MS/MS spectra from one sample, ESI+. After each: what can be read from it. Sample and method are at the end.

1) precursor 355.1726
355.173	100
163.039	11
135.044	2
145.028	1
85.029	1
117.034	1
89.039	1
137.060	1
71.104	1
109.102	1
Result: Formula candidates: C16H28NaO7+, score 0.45. Fragments with one fitting formula: 89.039 C7H5+, 85.029 C4H5O2+. Energy setting: 27.5.

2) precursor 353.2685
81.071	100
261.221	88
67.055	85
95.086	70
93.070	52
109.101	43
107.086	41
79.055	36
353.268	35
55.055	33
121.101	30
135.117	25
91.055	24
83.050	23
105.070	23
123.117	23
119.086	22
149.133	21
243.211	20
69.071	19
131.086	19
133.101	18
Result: A weak lead: MG 18:3, C21H36O4, [M+H]+. Energy setting: 27.5.
Peaks:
- 353.268 = C21H37O4+ precursor
- 261.221 = C18H29O+ loss of C3H8O3
- 243.211 = C18H27+ loss of C3H10O4
- 149.133 = C11H17+
- 135.117 = C10H15+
- 133.101 = C10H13+
- 131.086 = C10H11+
- 123.117 = C9H15+
- 121.101 = C9H13+
- 119.086 = C9H11+
- 109.101 = C8H13+
- 107.086 = C8H11+
- 105.070 = C8H9+
- 95.086 = C7H11+
- 93.070 = C7H9+
- 91.055 = C7H7+
- 83.050 = C5H7O+
- 81.071 = C6H9+
- 79.055 = C6H7+
- 69.071 = C5H9+
- 67.055 = C5H7+
- 55.055 = C4H7+

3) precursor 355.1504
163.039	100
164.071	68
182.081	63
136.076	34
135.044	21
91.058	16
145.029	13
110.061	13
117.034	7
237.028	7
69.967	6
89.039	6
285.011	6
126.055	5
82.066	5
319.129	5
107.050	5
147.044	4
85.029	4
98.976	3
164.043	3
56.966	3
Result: Formula candidates: C16H23N2O7+, score 0.52. If right, neutral C16H22N2O7, [M+H]+. If C16H23N2O7+: main product ions: 319.129 C16H19N2O5+, 182.081 C9H12NO3+, 164.071 C9H10NO2+, 163.039 C9H7O3+, 145.029 C9H5O2+, 136.076 C8H10NO+, 135.044 C8H7O2+, 126.055 C6H8NO2+, 117.034 C8H5O+, 110.061 C6H8NO+, 107.050 C7H7O+, 89.039 C7H5+, 82.066 C5H8N+. Energy setting: 27.5.

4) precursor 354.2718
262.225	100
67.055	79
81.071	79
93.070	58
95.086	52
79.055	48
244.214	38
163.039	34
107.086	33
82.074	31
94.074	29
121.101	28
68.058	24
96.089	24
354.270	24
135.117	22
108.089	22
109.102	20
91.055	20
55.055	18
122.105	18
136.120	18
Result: Fragments with one fitting formula: 135.117 C10H15+, 121.101 C9H13+, 109.102 C8H13+, 107.086 C8H11+, 95.086 C7H11+, 93.070 C7H9+, 91.055 C7H7+, 81.071 C6H9+, 79.055 C6H7+. Commonly read as 91.055 (benzyl or tropylium), though other structures fit. Energy setting: 27.5.

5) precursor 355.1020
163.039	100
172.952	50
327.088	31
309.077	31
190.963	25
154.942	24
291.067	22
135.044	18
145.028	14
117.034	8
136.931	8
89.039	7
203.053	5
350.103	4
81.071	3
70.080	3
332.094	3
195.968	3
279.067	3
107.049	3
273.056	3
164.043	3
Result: [M+H]+ of C16H18O9; a weak lead is Chlorogenic Acid, O=C(C=Cc1ccc(O)c(O)c1)OC1CC(O)(C(=O)O)CC(O)C1O or something close to it. Some main peaks are unassigned, so the spectrum may be mixed. Energy setting: 27.5.

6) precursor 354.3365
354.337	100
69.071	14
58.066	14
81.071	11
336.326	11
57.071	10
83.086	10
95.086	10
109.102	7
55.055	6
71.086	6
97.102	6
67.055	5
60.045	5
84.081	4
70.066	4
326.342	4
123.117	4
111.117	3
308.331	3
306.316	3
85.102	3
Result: C22H44NO2+; most likely C22H43NO2 as [M+H]+. No structure assigned. Energy setting: 27.5.
Peaks:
- 354.337 = C22H44NO2+ precursor
- 336.326 = C22H42NO+ loss of H2O
- 326.342 = C21H44NO+ loss of CO
- 308.331 = C21H42N+ loss of CH2O2
- 306.316 = C21H40N+ loss of CH4O2
- 123.117 = C9H15+
- 111.117 = C8H15+
- 109.102 = C8H13+
- 97.102 = C7H13+
- 95.086 = C7H11+
- 85.102 = C6H13+
- 84.081 = C5H10N+
- 83.086 = C6H11+
- 81.071 = C6H9+
- 71.086 = C5H11+
- 70.066 = C4H8N+
- 69.071 = C5H9+
- 67.055 = C5H7+
- 60.045 = C2H6NO+
- 58.066 = C3H8N+
- 57.071 = C4H9+
- 55.055 = C4H7+

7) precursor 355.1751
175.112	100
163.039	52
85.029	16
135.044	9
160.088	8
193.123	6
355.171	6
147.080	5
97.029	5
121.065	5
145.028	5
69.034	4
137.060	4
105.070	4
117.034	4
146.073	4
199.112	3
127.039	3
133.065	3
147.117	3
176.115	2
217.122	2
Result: Ion formula probably C18H27O7+. Energy setting: 27.5.
Peaks:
- 193.123 = C12H17O2+ loss of C6H10O5
- 175.112 = C12H15O+ loss of C6H12O6
- 163.039 = C9H7O3+ loss of C9H20O4
- 147.080 = C10H11O+
- 145.028 = C9H5O2+
- 137.060 = C8H9O2+
- 135.044 = C8H7O2+
- 121.065 = C8H9O+
- 105.070 = C8H9+
- 97.029 = C5H5O2+
- 85.029 = C4H5O2+
- 69.034 = C4H5O+

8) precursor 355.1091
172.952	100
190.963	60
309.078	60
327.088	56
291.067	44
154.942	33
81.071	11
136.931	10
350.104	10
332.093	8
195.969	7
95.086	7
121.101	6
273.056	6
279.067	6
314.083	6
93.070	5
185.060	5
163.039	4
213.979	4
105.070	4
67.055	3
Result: Fragments with one fitting formula: 121.101 C9H13+, 95.086 C7H11+, 93.070 C7H9+, 81.071 C6H9+. Energy setting: 27.5.

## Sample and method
Study organism: Solidago canadensis
Mass spectrometer: Q Exactive
Title: Reference metabolome of Solidago canadensis, several tissues, redundant spectra removed
